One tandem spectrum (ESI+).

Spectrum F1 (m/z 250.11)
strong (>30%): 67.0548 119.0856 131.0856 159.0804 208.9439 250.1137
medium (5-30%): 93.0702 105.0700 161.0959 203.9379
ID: Fragments with one fitting formula: 131.0856 C10H11+, 119.0856 C9H11+, 105.0700 C8H9+, 93.0702 C7H9+, 67.0548 C5H7+. RT = 3.0 min

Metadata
Species: Euphorbiaceae
MS platform: Q-Exactive Plus
Preparation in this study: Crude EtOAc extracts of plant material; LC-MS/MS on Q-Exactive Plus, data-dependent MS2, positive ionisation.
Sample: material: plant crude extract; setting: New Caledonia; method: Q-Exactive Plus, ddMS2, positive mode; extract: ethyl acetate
Data set: New Caledonian Euphorbiaceae part2
